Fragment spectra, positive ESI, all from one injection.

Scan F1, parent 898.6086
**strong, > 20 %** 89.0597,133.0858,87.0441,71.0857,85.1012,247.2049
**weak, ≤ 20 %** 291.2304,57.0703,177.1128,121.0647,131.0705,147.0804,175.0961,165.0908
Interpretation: Tentatively CCCCCCCCCc1ccc(OCCOCCOCCOCCOCCOCCOCCOCCOCCOCCOCCOCCOCCOCCOCCO)cc1 or a related isomer (C45H84O16, [M+NH4]+). It comes off at 6.8 min.
Ranked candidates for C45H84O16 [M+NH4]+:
- CCCCCCCCCc1ccc(OCCOCCOCCOCCOCCOCCOCCOCCOCCOCCOCCOCCOCCOCCOCCO)cc1: 0.39
- CCC(C)CCC(CC)c1ccc(OCCOCCOCCOCCOCCOCCOCCOCCOCCOCCOCCOCCOCCOCCOCCO)cc1: 0.04
- other: 0.57
Assigned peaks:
- m/z 247.2049 C17H27O+
- m/z 177.1128 C8H17O4+
- m/z 175.0961 C8H15O4+
- m/z 165.0908 C10H13O2+
- m/z 147.0804 C10H11O+
- m/z 133.0858 C6H13O3+
- m/z 131.0705 C6H11O3+
- m/z 121.0647 C8H9O+
- m/z 89.0597 C4H9O2+
- m/z 87.0441 C4H7O2+
- m/z 85.1012 C6H13+
- m/z 71.0857 C5H11+
- m/z 57.0703 C4H9+

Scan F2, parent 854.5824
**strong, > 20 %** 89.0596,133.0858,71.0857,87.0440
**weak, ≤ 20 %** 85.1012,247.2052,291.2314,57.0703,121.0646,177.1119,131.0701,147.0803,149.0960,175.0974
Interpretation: Tentatively CCCCCCCCCc1ccc(OCCOCCOCCOCCOCCOCCOCCOCCOCCOCCOCCOCCOCCOCCO)cc1 or a related isomer (C43H80O15, [M+NH4]+). Class: Phenol ethers. It comes off at 6.8 min.
Ranked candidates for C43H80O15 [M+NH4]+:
- CCCCCCCCCc1ccc(OCCOCCOCCOCCOCCOCCOCCOCCOCCOCCOCCOCCOCCOCCO)cc1: 0.33
- CCC(C)CCC(CC)c1ccc(OCCOCCOCCOCCOCCOCCOCCOCCOCCOCCOCCOCCOCCOCCO)cc1: 0.06
- CCCCCCC(C)(C)c1ccc(OCCOCCOCCOCCOCCOCCOCCOCCOCCOCCOCCOCCOCCOCCO)cc1: 0.04
- other: 0.57
Assigned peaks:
- m/z 291.2314 C19H31O2+
- m/z 247.2052 C17H27O+
- m/z 177.1119 C8H17O4+
- m/z 149.0960 C10H13O+
- m/z 147.0803 C10H11O+
- m/z 133.0858 C6H13O3+
- m/z 131.0701 C6H11O3+
- m/z 121.0646 C8H9O+
- m/z 89.0596 C4H9O2+
- m/z 87.0440 C4H7O2+
- m/z 85.1012 C6H13+
- m/z 71.0857 C5H11+
- m/z 57.0703 C4H9+

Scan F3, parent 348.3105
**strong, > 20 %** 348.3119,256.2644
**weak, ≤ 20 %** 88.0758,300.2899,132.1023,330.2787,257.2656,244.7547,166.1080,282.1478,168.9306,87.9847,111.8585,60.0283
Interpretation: Tentative composition C19H42NO4+. It comes off at 5.4 min.

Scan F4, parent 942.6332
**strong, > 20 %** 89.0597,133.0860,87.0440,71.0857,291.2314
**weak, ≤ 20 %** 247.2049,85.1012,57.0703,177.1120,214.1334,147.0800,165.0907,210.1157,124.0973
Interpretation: Tentatively CCCCCCCCCc1ccc(OCCOCCOCCOCCOCCOCCOCCOCCOCCOCCOCCOCCOCCOCCOCCOCCO)cc1 or a related isomer (C47H88O17, [M+NH4]+). It comes off at 6.7 min.
Ranked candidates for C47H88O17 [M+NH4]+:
- CCCCCCCCCc1ccc(OCCOCCOCCOCCOCCOCCOCCOCCOCCOCCOCCOCCOCCOCCOCCOCCO)cc1: 0.37
- CCCCCCC(C)(C)c1ccc(OCCOCCOCCOCCOCCOCCOCCOCCOCCOCCOCCOCCOCCOCCOCCOCCO)cc1: 0.07
- CCCCCC(C)(CC)c1ccc(OCCOCCOCCOCCOCCOCCOCCOCCOCCOCCOCCOCCOCCOCCOCCOCCO)cc1: 0.06
- CCCC(C)(CC(C)C)c1ccc(OCCOCCOCCOCCOCCOCCOCCOCCOCCOCCOCCOCCOCCOCCOCCOCCO)cc1: 0.06
- other: 0.44
Assigned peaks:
- m/z 291.2314 C19H31O2+
- m/z 247.2049 C17H27O+
- m/z 177.1120 C8H17O4+
- m/z 165.0907 C10H13O2+
- m/z 147.0800 C10H11O+
- m/z 133.0860 C6H13O3+
- m/z 89.0597 C4H9O2+
- m/z 87.0440 C4H7O2+
- m/z 85.1012 C6H13+
- m/z 71.0857 C5H11+
- m/z 57.0703 C4H9+

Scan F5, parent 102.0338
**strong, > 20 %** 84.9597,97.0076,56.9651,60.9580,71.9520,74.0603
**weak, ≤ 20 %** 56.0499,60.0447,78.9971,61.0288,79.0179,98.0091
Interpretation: No confident match or formula. It comes off at 2.5 min.

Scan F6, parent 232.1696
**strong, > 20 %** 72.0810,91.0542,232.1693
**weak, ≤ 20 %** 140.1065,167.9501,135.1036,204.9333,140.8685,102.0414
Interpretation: Tentative composition C15H22NO+. It comes off at 3.3 min.
Assigned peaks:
- m/z 232.1693 C15H22NO+ (precursor)
- m/z 140.1065 C8H14NO+ (loss of C7H8)
- m/z 91.0542 C7H7+ (loss of C8H15NO)
- m/z 72.0810 C4H10N+ (loss of C11H12O)

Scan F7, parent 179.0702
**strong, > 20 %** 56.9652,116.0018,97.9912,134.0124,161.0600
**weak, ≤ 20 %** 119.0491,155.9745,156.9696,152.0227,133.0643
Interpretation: Tentative composition C10H11O3+. Another ion of the same compound would help confirm this. Much of the strong signal is not assigned to this ion. It comes off at 3.9 min.

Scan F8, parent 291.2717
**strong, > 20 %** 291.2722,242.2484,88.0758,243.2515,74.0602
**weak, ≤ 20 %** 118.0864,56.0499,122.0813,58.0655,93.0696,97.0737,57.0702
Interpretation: Tentative composition C16H36NO3+. What was isolated is the M+1 isotope of that ion. It comes off at 5.1 min.

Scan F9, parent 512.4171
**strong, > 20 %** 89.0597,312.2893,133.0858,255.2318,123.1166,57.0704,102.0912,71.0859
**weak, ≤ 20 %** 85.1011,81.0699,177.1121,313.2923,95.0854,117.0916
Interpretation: Tentative composition C26H58NO8+. It comes off at 6.6 min.
Assigned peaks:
- m/z 255.2318 C16H31O2+
- m/z 177.1121 C8H17O4+
- m/z 133.0858 C6H13O3+
- m/z 123.1166 C9H15+
- m/z 117.0916 C6H13O2+
- m/z 95.0854 C7H11+
- m/z 89.0597 C4H9O2+
- m/z 85.1011 C6H13+
- m/z 81.0699 C6H9+
- m/z 71.0859 C5H11+
- m/z 57.0704 C4H9+

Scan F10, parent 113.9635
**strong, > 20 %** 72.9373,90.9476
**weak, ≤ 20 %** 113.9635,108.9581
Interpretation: Likely iron adduct ion: FeC2H4NO+. It comes off at 6.3 min.

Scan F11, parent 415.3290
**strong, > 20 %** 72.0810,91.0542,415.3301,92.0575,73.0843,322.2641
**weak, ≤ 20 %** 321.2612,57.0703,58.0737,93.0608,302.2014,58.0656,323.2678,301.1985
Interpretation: Fragments with one fitting formula: 91.0542 C7H7+, 72.0810 C4H10N+, 57.0703 C4H9+. Commonly read as 91.0542 (benzyl or tropylium), though other structures fit. It comes off at 6.3 min.

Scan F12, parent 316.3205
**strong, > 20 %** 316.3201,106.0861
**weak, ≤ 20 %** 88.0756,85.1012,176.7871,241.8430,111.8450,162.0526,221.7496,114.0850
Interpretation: Tentative formulas, best first: C19H42NO2+, score 0.45. Fragments with one fitting formula: 106.0861 C4H12NO2+, 88.0756 C4H10NO+, 85.1012 C6H13+. It comes off at 5.7 min.

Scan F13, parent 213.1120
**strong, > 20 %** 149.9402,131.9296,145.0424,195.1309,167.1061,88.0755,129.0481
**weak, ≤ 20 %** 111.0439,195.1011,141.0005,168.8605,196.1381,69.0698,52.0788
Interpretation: Tentative composition C11H17O4+. The call may need more than this one scan. Much of the strong signal is not assigned to this ion. It comes off at 3.2 min.

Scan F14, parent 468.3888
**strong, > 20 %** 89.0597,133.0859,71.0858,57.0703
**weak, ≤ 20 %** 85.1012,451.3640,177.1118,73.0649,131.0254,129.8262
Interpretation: Tentatively Hexaethylene glycol monododecyl ether, CCCCCCCCCCCCOCCOCCOCCOCCOCCOCCO or a related isomer (C24H50O7, [M+NH4]+). Class: Organooxygen compounds. It comes off at 6.6 min.
Ranked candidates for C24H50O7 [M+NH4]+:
- Hexaethylene glycol monododecyl ether, CCCCCCCCCCCCOCCOCCOCCOCCOCCOCCO: 0.56
- other: 0.44
Assigned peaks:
- m/z 451.3640 C24H51O7+ (loss of NH3)
- m/z 85.1012 C6H13+
- m/z 73.0649 C4H9O+
- m/z 71.0858 C5H11+
- m/z 57.0703 C4H9+

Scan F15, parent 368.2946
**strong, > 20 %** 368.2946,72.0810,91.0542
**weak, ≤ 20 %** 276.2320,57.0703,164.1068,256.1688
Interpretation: Likely formula C25H38NO ([M]+, ion C25H38NO+). It comes off at 6.1 min.
Ranked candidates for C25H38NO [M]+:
- CC(C)(C)CC(C)(C)c1ccc(OCC[N+](C)(C)Cc2ccccc2)cc1: 0.49
- other: 0.51
Assigned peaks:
- m/z 368.2946 C25H38NO+ (precursor)
- m/z 276.2320 C18H30NO+ (loss of C7H8)
- m/z 256.1688 C17H22NO+ (loss of C8H16)
- m/z 164.1068 C10H14NO+
- m/z 91.0542 C7H7+
- m/z 72.0810 C4H10N+
- m/z 57.0703 C4H9+

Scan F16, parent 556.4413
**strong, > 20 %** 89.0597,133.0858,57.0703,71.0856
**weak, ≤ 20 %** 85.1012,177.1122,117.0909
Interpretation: [M+NH4]+ of C28H58O9; probably Octaethylene glycol monododecyl ether, CCCCCCCCCCCCOCCOCCOCCOCCOCCOCCOCCOCCO or a near isomer. Class: Organooxygen compounds. It comes off at 6.6 min.
Ranked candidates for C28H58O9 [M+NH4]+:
- Octaethylene glycol monododecyl ether, CCCCCCCCCCCCOCCOCCOCCOCCOCCOCCOCCOCCO: 0.74
- other: 0.26
Assigned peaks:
- m/z 177.1122 C8H17O4+
- m/z 133.0858 C6H13O3+
- m/z 117.0909 C6H13O2+
- m/z 89.0597 C4H9O2+
- m/z 85.1012 C6H13+
- m/z 71.0856 C5H11+
- m/z 57.0703 C4H9+

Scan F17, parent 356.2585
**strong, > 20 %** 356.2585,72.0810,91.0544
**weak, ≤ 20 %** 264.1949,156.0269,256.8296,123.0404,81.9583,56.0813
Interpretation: Tentative formulas, best first: C23H34NO2+, score 0.68. If right, neutral C23H33NO2, [M+H]+. Assuming C23H34NO2+: main product ions: 264.1949 C16H26NO2+, 91.0544 C7H7+, 72.0810 C4H10N+. It comes off at 5.2 min.

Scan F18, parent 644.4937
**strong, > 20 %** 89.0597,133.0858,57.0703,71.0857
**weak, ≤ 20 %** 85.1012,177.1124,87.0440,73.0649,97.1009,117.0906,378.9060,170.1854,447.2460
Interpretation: Tentatively CCCCCCCCCCCCOCCOCCOCCOCCOCCOCCOCCOCCOCCOCCO or a related isomer (C32H66O11, [M+NH4]+). Class: Organooxygen compounds. It comes off at 6.7 min.
Ranked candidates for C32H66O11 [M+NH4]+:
- CCCCCCCCCCCCOCCOCCOCCOCCOCCOCCOCCOCCOCCOCCO: 0.53
- other: 0.47
Assigned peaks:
- m/z 177.1124 C8H17O4+
- m/z 133.0858 C6H13O3+
- m/z 117.0906 C6H13O2+
- m/z 97.1009 C7H13+
- m/z 89.0597 C4H9O2+
- m/z 87.0440 C4H7O2+
- m/z 85.1012 C6H13+
- m/z 73.0649 C4H9O+
- m/z 71.0857 C5H11+
- m/z 57.0703 C4H9+

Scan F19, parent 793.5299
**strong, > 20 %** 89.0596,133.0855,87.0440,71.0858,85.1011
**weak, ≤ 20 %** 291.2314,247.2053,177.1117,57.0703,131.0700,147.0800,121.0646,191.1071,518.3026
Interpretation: [M+H]+ of C41H76O14, probably CCCCCCCCCc1ccc(OCCOCCOCCOCCOCCOCCOCCOCCOCCOCCOCCOCCOCCO)cc1. It comes off at 6.8 min.
Ranked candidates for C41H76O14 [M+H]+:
- CCCCCCCCCc1ccc(OCCOCCOCCOCCOCCOCCOCCOCCOCCOCCOCCOCCOCCO)cc1: 0.74
- other: 0.26
Assigned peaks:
- m/z 291.2314 C19H31O2+ (*CCOCCOc1ccc(CCCCCCCCC)cc1)
- m/z 247.2053 C17H27O+ (*CCOc1ccc(CCCCCCCCC)cc1)
- m/z 191.1071 C12H15O2+
- m/z 177.1117 C8H17O4+ (*CCOCCOCCOCCO)
- m/z 147.0800 C10H11O+
- m/z 133.0855 C6H13O3+ (*CCOCCOCCO)
- m/z 131.0700 C6H11O3+
- m/z 121.0646 C8H9O+
- m/z 89.0596 C4H9O2+ (*CCOCCO)
- m/z 87.0440 C4H7O2+
- m/z 85.1011 C6H13+ (*CCCCCC)
- m/z 71.0858 C5H11+ (*CCCCC)
- m/z 57.0703 C4H9+ (*CCCC)

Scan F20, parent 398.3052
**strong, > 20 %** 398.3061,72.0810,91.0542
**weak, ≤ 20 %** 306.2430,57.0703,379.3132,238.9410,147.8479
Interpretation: Tentatively CC(C)CC(C)(C)c1ccc(OCCOCC[N+](C)(C)Cc2ccccc2)cc1 or a related isomer (C26H40NO2, [M]+). Class: Benzene and substituted derivatives. It comes off at 6.1 min.
Ranked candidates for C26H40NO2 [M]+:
- CC(C)CC(C)(C)c1ccc(OCCOCC[N+](C)(C)Cc2ccccc2)cc1: 0.34
- CC(CC(C)(C)C)c1ccc(OCCOCC[N+](C)(C)Cc2ccccc2)cc1: 0.11
- CC(C)(C)C(C)(C)c1ccc(OCCOCC[N+](C)(C)Cc2ccccc2)cc1: 0.11
- other: 0.44
Assigned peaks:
- m/z 398.3061 C26H40NO2+ (precursor)
- m/z 306.2430 C19H32NO2+ (loss of C7H8)
- m/z 91.0542 C7H7+
- m/z 72.0810 C4H10N+
- m/z 57.0703 C4H9+

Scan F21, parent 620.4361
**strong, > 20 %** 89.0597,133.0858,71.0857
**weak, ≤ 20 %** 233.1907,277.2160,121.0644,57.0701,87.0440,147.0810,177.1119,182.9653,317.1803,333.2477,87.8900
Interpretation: Tentatively CCCCCCCCc1ccc(OCCOCCOCCOCCOCCOCCOCCOCCOCCO)cc1 or a related isomer (C32H58O10, [M+NH4]+). It comes off at 6.5 min.
Ranked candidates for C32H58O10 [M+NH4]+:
- Igepal CA, CC(C)(C)CC(C)(C)c1ccc(OCCOCCOCCOCCOCCOCCOCCOCCOCCO)cc1: 0.30
- CCCCCCCCc1ccc(OCCOCCOCCOCCOCCOCCOCCOCCOCCO)cc1: 0.28
- other: 0.42
Assigned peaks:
- m/z 277.2160 C18H29O2+
- m/z 233.1907 C16H25O+
- m/z 177.1119 C8H17O4+
- m/z 147.0810 C10H11O+
- m/z 133.0858 C6H13O3+
- m/z 121.0644 C8H9O+
- m/z 89.0597 C4H9O2+
- m/z 87.0440 C4H7O2+
- m/z 71.0857 C5H11+
- m/z 57.0701 C4H9+

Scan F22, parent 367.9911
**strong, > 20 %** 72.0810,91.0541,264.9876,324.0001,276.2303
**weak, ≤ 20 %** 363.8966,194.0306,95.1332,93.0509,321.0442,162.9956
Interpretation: Fragments with one fitting formula: 91.0541 C7H7+, 72.0810 C4H10N+. Commonly read as 91.0541 (benzyl or tropylium), though other structures fit. It comes off at 6.2 min.

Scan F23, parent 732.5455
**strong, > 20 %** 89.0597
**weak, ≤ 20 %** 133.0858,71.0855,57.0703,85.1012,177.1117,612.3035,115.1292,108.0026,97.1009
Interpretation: Tentatively CCCCCCCCCCCCOCCOCCOCCOCCOCCOCCOCCOCCOCCOCCOCCOCCO or a related isomer (C36H74O13, [M+NH4]+). Class: Organooxygen compounds. It comes off at 6.7 min.
Ranked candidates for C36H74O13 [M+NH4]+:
- CCCCCCCCCCCCOCCOCCOCCOCCOCCOCCOCCOCCOCCOCCOCCOCCO: 0.53
- other: 0.47
Assigned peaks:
- m/z 177.1117 C8H17O4+
- m/z 133.0858 C6H13O3+
- m/z 97.1009 C7H13+
- m/z 89.0597 C4H9O2+
- m/z 85.1012 C6H13+
- m/z 71.0855 C5H11+
- m/z 57.0703 C4H9+

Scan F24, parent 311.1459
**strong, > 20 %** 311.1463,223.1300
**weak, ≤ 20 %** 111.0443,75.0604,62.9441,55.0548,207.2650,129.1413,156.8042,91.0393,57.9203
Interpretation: Tentative composition C14H24NaO6+. This scan alone may not settle the call. It comes off at 4.3 min.
Assigned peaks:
- m/z 311.1463 C14H24NaO6+ (precursor)
- m/z 223.1300 C11H20NaO3+ (loss of C3H4O3)
- m/z 111.0443 C6H7O2+
- m/z 91.0393 C3H7O3+
- m/z 55.0548 C4H7+

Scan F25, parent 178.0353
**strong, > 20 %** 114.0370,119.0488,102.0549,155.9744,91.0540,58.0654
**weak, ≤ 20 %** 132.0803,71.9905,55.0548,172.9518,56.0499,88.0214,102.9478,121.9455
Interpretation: [M+H]+ of C6H11NOS2, probably sulforaphane, C[S+]([O-])CCCCN=C=S. It comes off at 2.7 min.

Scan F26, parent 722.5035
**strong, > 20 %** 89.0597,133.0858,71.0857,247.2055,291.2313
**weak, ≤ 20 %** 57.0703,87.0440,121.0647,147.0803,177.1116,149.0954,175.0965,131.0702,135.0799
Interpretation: Tentatively CCCCCCCCCc1ccc(OCCOCCOCCOCCOCCOCCOCCOCCOCCOCCOCCO)cc1 or a related isomer (C37H68O12, [M+NH4]+). Class: Phenol ethers. It comes off at 6.7 min.
Ranked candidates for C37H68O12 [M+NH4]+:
- CCCCCCCCCc1ccc(OCCOCCOCCOCCOCCOCCOCCOCCOCCOCCOCCO)cc1: 0.37
- CCCCCCC(C)(C)c1ccc(OCCOCCOCCOCCOCCOCCOCCOCCOCCOCCOCCO)cc1: 0.11
- CCC(C)CCC(CC)c1ccc(OCCOCCOCCOCCOCCOCCOCCOCCOCCOCCOCCO)cc1: 0.06
- other: 0.46
Assigned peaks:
- m/z 291.2313 C19H31O2+
- m/z 247.2055 C17H27O+
- m/z 177.1116 C8H17O4+
- m/z 175.0965 C8H15O4+
- m/z 149.0954 C10H13O+
- m/z 147.0803 C10H11O+
- m/z 133.0858 C6H13O3+
- m/z 121.0647 C8H9O+
- m/z 89.0597 C4H9O2+
- m/z 87.0440 C4H7O2+
- m/z 71.0857 C5H11+
- m/z 57.0703 C4H9+

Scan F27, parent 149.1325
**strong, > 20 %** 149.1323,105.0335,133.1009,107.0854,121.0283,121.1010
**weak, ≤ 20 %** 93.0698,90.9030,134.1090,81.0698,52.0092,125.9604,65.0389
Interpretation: Ion formula C11H17+; adduct and structure open. It comes off at 4.8 min.
Assigned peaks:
- m/z 149.1323 C11H17+ (precursor)
- m/z 134.1090 C10H14+•
- m/z 133.1009 C10H13+ (loss of CH4)
- m/z 121.1010 C9H13+ (loss of C2H4)
- m/z 107.0854 C8H11+ (loss of C3H6)
- m/z 93.0698 C7H9+ (loss of C4H8)
- m/z 81.0698 C6H9+ (loss of C5H8)
- m/z 65.0389 C5H5+ (loss of C6H12)

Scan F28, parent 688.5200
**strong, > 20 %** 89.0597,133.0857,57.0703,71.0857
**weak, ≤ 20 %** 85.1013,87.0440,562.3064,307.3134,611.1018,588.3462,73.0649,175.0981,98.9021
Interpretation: Tentatively CCCCCCCCCCCCOCCOCCOCCOCCOCCOCCOCCOCCOCCOCCOCCO or a related isomer (C34H70O12, [M+NH4]+). Class: Organooxygen compounds. It comes off at 6.7 min.
Ranked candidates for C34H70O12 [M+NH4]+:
- CCCCCCCCCCCCOCCOCCOCCOCCOCCOCCOCCOCCOCCOCCOCCO: 0.56
- other: 0.44
Assigned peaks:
- m/z 133.0857 C6H13O3+
- m/z 89.0597 C4H9O2+
- m/z 87.0440 C4H7O2+
- m/z 85.1013 C6H13+
- m/z 73.0649 C4H9O+
- m/z 71.0857 C5H11+
- m/z 57.0703 C4H9+

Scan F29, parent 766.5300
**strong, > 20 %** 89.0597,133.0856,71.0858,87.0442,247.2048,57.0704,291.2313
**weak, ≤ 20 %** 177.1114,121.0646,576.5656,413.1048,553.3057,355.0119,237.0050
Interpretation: Tentatively CCCCCCCCCc1ccc(OCCOCCOCCOCCOCCOCCOCCOCCOCCOCCOCCOCCO)cc1 or a related isomer (C39H72O13, [M+NH4]+). Class: Phenol ethers. It comes off at 6.7 min.
Ranked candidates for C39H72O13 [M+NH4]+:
- CCCCCCCCCc1ccc(OCCOCCOCCOCCOCCOCCOCCOCCOCCOCCOCCOCCO)cc1: 0.34
- CCCCCCC(C)(C)c1ccc(OCCOCCOCCOCCOCCOCCOCCOCCOCCOCCOCCOCCO)cc1: 0.10
- CCC(C)CCC(CC)c1ccc(OCCOCCOCCOCCOCCOCCOCCOCCOCCOCCOCCOCCO)cc1: 0.06
- CCCCC(CCCC)c1ccc(OCCOCCOCCOCCOCCOCCOCCOCCOCCOCCOCCOCCO)cc1: 0.03
- other: 0.47
Assigned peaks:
- m/z 291.2313 C19H31O2+
- m/z 247.2048 C17H27O+
- m/z 177.1114 C8H17O4+
- m/z 133.0856 C6H13O3+
- m/z 121.0646 C8H9O+
- m/z 89.0597 C4H9O2+
- m/z 87.0442 C4H7O2+
- m/z 71.0858 C5H11+
- m/z 57.0704 C4H9+

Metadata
Sample origin: Homo sapiens
Instrument: Q Exactive
Preparation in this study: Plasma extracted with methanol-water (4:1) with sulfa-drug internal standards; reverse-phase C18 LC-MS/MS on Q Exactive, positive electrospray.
Method: C18 positive mode Q Exactive
Clinical group: sleep deprivation
Time: Visit2
Sampling clock time: 5:20
Material: blood plasma
Extract: methanol-water (4:1)
Project: ONR Primary - Human-Plasma
